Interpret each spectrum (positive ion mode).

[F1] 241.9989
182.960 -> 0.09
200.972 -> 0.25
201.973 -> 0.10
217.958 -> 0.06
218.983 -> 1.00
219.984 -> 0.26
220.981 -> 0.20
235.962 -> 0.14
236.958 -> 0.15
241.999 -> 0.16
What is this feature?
Likely inorganic or metal-containing ion. (p = 0.80). It comes off at 13 s.

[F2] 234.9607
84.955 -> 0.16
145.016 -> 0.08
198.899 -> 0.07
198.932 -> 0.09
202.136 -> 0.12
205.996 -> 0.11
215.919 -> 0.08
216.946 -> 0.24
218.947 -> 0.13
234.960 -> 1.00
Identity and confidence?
Tentative composition C7H8BrO4+. This scan alone may not settle the call. It comes off at 13 s.

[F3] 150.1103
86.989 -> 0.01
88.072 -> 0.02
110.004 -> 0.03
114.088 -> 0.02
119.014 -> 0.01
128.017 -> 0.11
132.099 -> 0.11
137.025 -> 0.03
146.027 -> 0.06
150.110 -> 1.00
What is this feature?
Losses from the precursor: H2O to 132.099, 2 H2O to 114.088. It comes off at 14 s.

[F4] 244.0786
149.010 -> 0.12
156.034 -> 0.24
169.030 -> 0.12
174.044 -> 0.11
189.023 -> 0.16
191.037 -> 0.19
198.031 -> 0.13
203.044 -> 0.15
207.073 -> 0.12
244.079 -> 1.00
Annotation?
Composition C8H15NNaO6+; not identified further. Another ion of the same compound would help confirm this. It comes off at 15 s.

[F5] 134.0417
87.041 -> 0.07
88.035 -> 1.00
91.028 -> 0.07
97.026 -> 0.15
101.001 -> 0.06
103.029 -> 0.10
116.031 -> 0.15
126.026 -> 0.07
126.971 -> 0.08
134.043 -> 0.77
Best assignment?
Losses from the precursor: H2O to 116.031, CH2O2 to 88.035. It comes off at 17 s.

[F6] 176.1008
101.021 -> 0.05
104.007 -> 0.05
112.073 -> 0.11
113.071 -> 0.07 (C5H9N2O+ (loss of CH5NO2))
115.084 -> 0.06
126.032 -> 0.05
127.022 -> 0.05
147.040 -> 0.07
159.075 -> 1.00 (C6H11N2O3+ (loss of NH3))
176.101 -> 0.38 (C6H14N3O3+ precursor)
Annotation?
[M+H]+ of C6H13N3O3, probably Citrulline, NC(=O)NCCCC(N)C(=O)O. Likely class: Carboxylic acids and derivatives. This scan alone may not settle the call. (p = 0.83). It comes off at 17 s.
Possible structures for C6H13N3O3 [M+H]+ (probability): Citrulline, NC(=O)NCCCC(N)C(=O)O 83%; other 17%

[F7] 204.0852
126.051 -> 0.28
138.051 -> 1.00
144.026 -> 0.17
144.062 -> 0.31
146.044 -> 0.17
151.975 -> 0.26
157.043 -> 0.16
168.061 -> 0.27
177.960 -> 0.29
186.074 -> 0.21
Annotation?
Tentative composition C8H14NO5+. It comes off at 17 s.

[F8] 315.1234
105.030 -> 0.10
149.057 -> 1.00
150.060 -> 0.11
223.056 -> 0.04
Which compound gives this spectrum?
Tentative composition C18H19O5+. This scan alone may not settle the call. Much of the strong signal is not assigned to this ion. It comes off at 18 s.

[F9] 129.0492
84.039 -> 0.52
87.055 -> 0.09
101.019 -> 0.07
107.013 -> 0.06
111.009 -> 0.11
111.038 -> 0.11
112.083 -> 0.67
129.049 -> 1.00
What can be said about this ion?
Losses from the precursor: H2O to 111.038. It comes off at 19 s.

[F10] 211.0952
105.028 -> 0.22
111.962 -> 0.08
134.058 -> 0.12
137.058 -> 0.10 (C8H9O2+ (loss of C3H6O2))
147.027 -> 0.12
149.059 -> 1.00 (C9H9O2+ (loss of C2H6O2))
150.067 -> 0.11
156.049 -> 0.08
194.042 -> 0.08
195.104 -> 0.08
Annotation?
Tentatively 2-(2-Hydroxyethoxy)ethyl benzoate, O=C(OCCOCCO)c1ccccc1 (C11H14O4, [M+H]+). This scan alone may not settle the call. (p = 0.52). It comes off at 21 s.
Possible structures for C11H14O4 [M+H]+ (probability): 2-(2-Hydroxyethoxy)ethyl benzoate, O=C(OCCOCCO)c1ccccc1 52%; other 48%

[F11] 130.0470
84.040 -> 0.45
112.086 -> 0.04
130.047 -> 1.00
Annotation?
Composition C3H9NNaO3+; not identified further. This scan alone may not settle the call. It comes off at 21 s.

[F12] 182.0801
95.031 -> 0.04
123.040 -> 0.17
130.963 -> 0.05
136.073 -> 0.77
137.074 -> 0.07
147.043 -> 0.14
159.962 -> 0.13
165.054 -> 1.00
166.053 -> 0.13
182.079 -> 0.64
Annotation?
Composition C9H12NO3+; not identified further. This scan alone may not settle the call. It comes off at 22 s.

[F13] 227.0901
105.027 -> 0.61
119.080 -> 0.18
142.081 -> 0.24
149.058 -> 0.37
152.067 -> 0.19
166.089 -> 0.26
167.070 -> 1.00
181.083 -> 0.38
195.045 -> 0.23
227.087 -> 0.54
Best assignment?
Losses from the precursor: CH2O2 to 181.083, C2H4O2 to 167.070. It comes off at 27 s.

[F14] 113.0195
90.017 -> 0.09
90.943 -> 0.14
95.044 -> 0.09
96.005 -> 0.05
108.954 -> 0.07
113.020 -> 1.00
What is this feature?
Likely inorganic or metal-containing ion. This scan alone may not settle the call. (p = 0.59). It comes off at 27 s.

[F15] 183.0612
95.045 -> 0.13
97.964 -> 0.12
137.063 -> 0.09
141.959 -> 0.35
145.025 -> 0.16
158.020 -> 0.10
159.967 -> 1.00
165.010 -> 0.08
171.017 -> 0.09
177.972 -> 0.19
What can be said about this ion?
Likely inorganic or metal-containing ion. This scan alone may not settle the call. (p = 0.74). It comes off at 27 s.

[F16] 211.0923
87.039 -> 0.10
88.966 -> 0.07
105.031 -> 0.10 (C5H6NaO+)
126.054 -> 0.24
149.057 -> 1.00 (C7H10NaO2+ (loss of C2H6O2))
160.033 -> 0.10
165.036 -> 0.09
198.002 -> 0.09
200.002 -> 0.10
211.095 -> 0.41 (C9H16NaO4+ precursor)
Identity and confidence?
Tentative composition C9H16NaO4+. This scan alone may not settle the call. (p = 0.75). It comes off at 32 s.

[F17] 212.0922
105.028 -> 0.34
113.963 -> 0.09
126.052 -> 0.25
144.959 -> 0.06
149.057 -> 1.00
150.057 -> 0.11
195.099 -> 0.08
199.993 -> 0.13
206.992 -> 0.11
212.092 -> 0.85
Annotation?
Tentative composition C10H14NO4+. This scan alone may not settle the call. Much of the strong signal is not assigned to this ion. It comes off at 32 s.

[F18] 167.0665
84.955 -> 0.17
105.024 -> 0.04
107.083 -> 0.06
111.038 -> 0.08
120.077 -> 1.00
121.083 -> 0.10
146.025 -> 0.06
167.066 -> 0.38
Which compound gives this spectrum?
Tentative composition C4H11N2O5+. Another ion of the same compound would help confirm this. Much of the strong signal is not assigned to this ion. It comes off at 42 s.

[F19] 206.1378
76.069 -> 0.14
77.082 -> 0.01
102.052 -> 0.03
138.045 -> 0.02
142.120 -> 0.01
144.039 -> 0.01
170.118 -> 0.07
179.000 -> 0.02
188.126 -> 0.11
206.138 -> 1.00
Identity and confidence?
Tentative composition C9H20NO4+. This scan alone may not settle the call. It comes off at 52 s.

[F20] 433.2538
105.033 -> 0.04 (C7H5O+)
168.072 -> 0.07
226.109 -> 0.04
228.119 -> 1.00 (C9H19NNaO4+)
229.125 -> 0.10
237.087 -> 0.04
239.086 -> 0.05 (C7H15N2O7+)
288.058 -> 0.06
365.021 -> 0.05
399.316 -> 0.05
What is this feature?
Tentatively Dexpanthenol, CC(C)(CO)C(O)C(=O)NCCCO (C9H19NO4, [2M+Na]+). Another ion of the same compound would help confirm this. (p = 0.61). It comes off at 57 s.

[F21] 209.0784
100.045 -> 0.06
105.031 -> 0.21 (C5H6NaO+)
112.992 -> 0.12
140.991 -> 0.10
149.058 -> 0.48
156.997 -> 0.08
187.002 -> 0.06
191.147 -> 0.10
207.069 -> 0.08
209.077 -> 1.00 (C9H14NaO4+ precursor)
What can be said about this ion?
Tentative composition C9H14NaO4+. (p = 0.64). It comes off at 68 s.

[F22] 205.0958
144.077 -> 0.05
146.058 -> 0.26 (C9H8NO+ (loss of C2H5NO))
147.978 -> 0.05
151.036 -> 0.05
159.091 -> 0.08 (C10H11N2+ (loss of CH2O2))
188.069 -> 1.00 (C11H10NO2+ (loss of NH3))
189.069 -> 0.14
194.031 -> 0.09
194.072 -> 0.05
205.097 -> 0.19 (C11H13N2O2+ precursor)
What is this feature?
Tentatively Tryptophan, NC(Cc1c[nH]c2ccccc12)C(=O)O (C11H12N2O2, [M+H]+). This scan alone may not settle the call. (p = 0.59). It comes off at 79 s.
Possible structures for C11H12N2O2 [M+H]+ (probability): Tryptophan, NC(Cc1c[nH]c2ccccc12)C(=O)O 59%; 2-(1H-indol-3-ylmethylamino)acetic acid, O=C(O)CNCc1c[nH]c2ccccc12 16%; other 25%

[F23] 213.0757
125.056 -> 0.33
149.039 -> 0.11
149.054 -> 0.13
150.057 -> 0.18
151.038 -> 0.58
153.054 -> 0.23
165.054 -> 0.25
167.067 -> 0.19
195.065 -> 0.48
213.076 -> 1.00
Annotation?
Composition C10H13O5+; not identified further. It comes off at 82 s.

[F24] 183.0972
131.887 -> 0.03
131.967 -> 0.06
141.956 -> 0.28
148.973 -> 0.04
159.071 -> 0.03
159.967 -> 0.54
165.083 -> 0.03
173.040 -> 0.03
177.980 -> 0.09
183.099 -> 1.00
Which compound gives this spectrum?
Likely inorganic or metal-containing ion. This scan alone may not settle the call. (p = 0.78). It comes off at 86 s.

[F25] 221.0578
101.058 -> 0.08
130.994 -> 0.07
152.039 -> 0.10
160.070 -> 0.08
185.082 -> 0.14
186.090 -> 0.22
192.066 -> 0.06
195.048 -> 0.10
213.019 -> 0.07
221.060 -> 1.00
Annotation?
Composition C10H10ClN4+; not identified further. This scan alone may not settle the call. It comes off at 87 s.

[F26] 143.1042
85.060 -> 0.17
89.937 -> 0.06
97.097 -> 0.32
107.081 -> 0.33
108.084 -> 0.09
120.049 -> 0.05
125.093 -> 0.78 (C6H14NaO+ (loss of H2O))
131.065 -> 0.06
137.055 -> 0.07
143.105 -> 1.00 (C6H16NaO2+ precursor)
What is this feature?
Tentative composition C6H16NaO2+. Another ion of the same compound would help confirm this. (p = 0.81). It comes off at 89 s.

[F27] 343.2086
163.074 -> 0.23
183.098 -> 1.00 (C8H16NaO3+)
184.100 -> 0.14
What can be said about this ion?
Composition C16H32NaO6+; not identified further. This scan alone may not settle the call. (p = 0.97). It comes off at 92 s.

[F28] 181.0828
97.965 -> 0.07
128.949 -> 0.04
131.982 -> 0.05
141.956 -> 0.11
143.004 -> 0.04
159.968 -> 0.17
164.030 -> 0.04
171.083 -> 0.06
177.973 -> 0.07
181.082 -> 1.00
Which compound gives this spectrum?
Likely inorganic or metal-containing ion. This scan alone may not settle the call. (p = 0.78). It comes off at 102 s.

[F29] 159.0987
78.992 -> 0.06
81.058 -> 0.07
97.060 -> 0.43
111.079 -> 0.07 (C5H12NaO+ (loss of CH4O2))
113.096 -> 0.11
116.973 -> 0.06
135.950 -> 0.15
141.089 -> 1.00 (C6H14NaO2+ (loss of H2O))
145.942 -> 0.07
159.095 -> 0.11
What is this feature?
Tentative composition C6H16NaO3+. Another ion of the same compound would help confirm this. (p = 0.58). It comes off at 108 s.

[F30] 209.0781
105.030 -> 0.16 (C5H6NaO+)
109.100 -> 0.05
141.075 -> 0.06
149.058 -> 0.21 (C7H10NaO2+ (loss of C2H4O2))
184.123 -> 0.09
184.968 -> 0.14
190.081 -> 0.04
192.953 -> 0.07
209.077 -> 1.00 (C9H14NaO4+ precursor)
Identity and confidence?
Tentative composition C9H14NaO4+. (p = 0.68). It comes off at 110 s.

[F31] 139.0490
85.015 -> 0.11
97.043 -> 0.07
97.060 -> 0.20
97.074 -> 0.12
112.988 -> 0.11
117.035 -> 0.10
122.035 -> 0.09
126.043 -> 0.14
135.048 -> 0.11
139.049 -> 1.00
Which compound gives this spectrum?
Composition C6H7N2O2+; not identified further. This scan alone may not settle the call. It comes off at 117 s.

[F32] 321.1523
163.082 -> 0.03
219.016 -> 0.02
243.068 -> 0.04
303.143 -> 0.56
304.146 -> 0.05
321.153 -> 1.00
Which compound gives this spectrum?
Formula candidates: C18H25O3S+ (39% of fragment height). It comes off at 124 s.

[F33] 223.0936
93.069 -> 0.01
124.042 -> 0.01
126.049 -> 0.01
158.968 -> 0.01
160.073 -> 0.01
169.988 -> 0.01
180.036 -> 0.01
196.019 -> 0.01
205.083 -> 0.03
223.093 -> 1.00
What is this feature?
Composition C10H16NaO4+; not identified further. This scan alone may not settle the call. It comes off at 126 s.

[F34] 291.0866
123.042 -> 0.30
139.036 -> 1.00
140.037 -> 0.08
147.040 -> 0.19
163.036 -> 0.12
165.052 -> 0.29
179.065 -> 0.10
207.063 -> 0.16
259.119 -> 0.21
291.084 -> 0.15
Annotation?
Composition C15H15O6+; not identified further. This scan alone may not settle the call. Much of the strong signal is not assigned to this ion. It comes off at 126 s.

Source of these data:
Sample origin: Homo sapiens
MS platform: maXis
Sample metadata: clinical group: healthy; material: skin
Project: DrugMetabolism
MassIVE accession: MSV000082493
